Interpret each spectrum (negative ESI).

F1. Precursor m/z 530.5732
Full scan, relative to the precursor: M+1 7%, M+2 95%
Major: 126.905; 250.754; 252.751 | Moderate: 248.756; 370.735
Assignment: Likely inorganic or metal-containing ion. tR 5.6 min.

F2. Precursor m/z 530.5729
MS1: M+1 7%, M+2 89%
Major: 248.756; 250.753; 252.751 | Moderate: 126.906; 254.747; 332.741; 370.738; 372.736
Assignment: Likely inorganic or metal-containing ion. tR 5.7 min.

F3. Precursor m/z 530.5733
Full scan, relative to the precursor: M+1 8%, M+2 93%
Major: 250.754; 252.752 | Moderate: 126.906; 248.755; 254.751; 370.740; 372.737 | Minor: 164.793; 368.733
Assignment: Likely inorganic or metal-containing ion. tR 5.7 min.

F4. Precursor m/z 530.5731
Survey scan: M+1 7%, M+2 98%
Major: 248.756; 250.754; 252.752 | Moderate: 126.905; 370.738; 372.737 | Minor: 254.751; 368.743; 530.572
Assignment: Likely inorganic or metal-containing ion. tR 5.7 min.

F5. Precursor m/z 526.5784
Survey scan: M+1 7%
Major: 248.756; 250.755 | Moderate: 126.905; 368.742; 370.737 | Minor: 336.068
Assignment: Likely inorganic or metal-containing ion. tR 5.8 min.

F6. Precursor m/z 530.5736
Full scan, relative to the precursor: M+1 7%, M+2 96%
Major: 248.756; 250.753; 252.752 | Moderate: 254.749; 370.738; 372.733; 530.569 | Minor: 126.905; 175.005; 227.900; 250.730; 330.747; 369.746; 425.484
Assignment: Likely inorganic or metal-containing ion. tR 5.8 min.

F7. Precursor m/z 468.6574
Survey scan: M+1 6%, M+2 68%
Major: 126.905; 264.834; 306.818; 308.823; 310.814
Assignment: Likely inorganic or metal-containing ion. This scan alone may not settle the call. tR 5.8 min.

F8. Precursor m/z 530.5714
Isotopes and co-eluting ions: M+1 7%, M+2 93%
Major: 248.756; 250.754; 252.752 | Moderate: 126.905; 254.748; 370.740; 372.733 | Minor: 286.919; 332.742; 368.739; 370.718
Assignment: Likely inorganic or metal-containing ion. tR 5.8 min.

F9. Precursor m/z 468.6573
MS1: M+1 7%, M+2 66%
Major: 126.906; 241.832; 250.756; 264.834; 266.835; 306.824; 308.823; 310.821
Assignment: Likely inorganic or metal-containing ion. tR 5.8 min.

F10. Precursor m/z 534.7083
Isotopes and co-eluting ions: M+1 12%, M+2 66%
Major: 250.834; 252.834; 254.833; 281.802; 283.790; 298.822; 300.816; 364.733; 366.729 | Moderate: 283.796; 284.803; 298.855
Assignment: Likely inorganic or metal-containing ion. tR 6.2 min.

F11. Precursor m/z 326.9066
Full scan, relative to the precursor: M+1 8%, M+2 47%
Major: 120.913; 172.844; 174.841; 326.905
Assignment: Likely inorganic or metal-containing ion. This scan alone may not settle the call. tR 6.2 min.

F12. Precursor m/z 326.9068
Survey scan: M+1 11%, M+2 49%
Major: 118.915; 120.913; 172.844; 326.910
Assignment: Likely inorganic or metal-containing ion. tR 6.2 min.

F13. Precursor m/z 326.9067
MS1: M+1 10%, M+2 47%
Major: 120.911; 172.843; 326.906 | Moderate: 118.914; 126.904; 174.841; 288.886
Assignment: Likely inorganic or metal-containing ion. tR 6.2 min.

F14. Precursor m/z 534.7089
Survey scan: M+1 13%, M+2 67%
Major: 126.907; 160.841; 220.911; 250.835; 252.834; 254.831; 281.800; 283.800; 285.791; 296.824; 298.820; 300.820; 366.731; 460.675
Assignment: Likely inorganic or metal-containing ion. tR 6.2 min.

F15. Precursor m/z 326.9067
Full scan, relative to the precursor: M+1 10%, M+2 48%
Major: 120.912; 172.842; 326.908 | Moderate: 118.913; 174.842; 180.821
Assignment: Likely inorganic or metal-containing ion. tR 6.3 min.

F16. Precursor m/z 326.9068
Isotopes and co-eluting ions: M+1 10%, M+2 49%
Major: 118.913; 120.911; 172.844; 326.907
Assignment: Likely inorganic or metal-containing ion. tR 6.3 min.

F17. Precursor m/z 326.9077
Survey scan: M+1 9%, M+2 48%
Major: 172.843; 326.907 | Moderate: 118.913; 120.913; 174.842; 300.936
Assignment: Likely inorganic or metal-containing ion. tR 6.3 min.

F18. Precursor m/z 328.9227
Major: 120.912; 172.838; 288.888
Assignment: Likely inorganic or metal-containing ion. The spectrum may be mixed. tR 6.5 min.

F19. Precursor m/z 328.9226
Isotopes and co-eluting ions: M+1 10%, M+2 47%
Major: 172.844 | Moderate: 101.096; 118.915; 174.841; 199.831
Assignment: Likely inorganic or metal-containing ion. tR 6.5 min.

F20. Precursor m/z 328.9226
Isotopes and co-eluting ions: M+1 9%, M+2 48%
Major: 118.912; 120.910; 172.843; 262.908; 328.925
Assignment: Likely inorganic or metal-containing ion. tR 6.6 min.

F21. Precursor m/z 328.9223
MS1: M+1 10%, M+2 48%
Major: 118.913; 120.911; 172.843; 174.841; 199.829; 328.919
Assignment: Likely inorganic or metal-containing ion. tR 6.6 min.

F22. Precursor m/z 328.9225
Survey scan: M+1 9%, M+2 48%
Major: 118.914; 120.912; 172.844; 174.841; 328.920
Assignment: Likely inorganic or metal-containing ion. tR 6.6 min.

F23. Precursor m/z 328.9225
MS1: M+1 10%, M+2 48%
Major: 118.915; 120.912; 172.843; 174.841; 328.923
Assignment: Likely inorganic or metal-containing ion. tR 6.6 min.

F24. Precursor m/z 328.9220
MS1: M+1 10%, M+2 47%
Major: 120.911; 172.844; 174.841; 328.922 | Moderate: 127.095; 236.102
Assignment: Likely inorganic or metal-containing ion. This scan alone may not settle the call. tR 6.7 min.

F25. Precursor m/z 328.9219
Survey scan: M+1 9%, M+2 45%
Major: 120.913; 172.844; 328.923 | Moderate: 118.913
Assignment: Likely inorganic or metal-containing ion. tR 6.7 min.

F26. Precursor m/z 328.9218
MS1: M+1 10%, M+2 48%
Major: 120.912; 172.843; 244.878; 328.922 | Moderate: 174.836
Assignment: Likely inorganic or metal-containing ion. tR 6.7 min.

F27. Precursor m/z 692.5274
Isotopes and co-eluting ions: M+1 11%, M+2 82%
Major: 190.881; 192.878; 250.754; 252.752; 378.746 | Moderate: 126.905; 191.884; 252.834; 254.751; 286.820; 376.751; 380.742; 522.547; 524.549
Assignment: Likely inorganic or metal-containing ion. tR 7.2 min.

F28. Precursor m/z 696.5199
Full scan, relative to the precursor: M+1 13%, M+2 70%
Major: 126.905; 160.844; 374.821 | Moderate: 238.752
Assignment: Likely inorganic or metal-containing ion. tR 7.5 min.

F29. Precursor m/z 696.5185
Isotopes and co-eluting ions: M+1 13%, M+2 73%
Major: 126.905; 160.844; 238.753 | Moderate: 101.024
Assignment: Likely inorganic or metal-containing ion. tR 7.5 min.

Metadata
Organism or sample type: Asparagopsis taxiformis
Instrument: Bruker timsTOF
Preparation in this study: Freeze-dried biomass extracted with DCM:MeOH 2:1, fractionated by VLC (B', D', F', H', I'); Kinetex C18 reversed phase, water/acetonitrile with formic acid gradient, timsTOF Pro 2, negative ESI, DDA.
Material: gametophyte thalli
Time: Summer
Sampling year: 2022
Sample metadata: site: Shikmona; fractiontype: F'
Data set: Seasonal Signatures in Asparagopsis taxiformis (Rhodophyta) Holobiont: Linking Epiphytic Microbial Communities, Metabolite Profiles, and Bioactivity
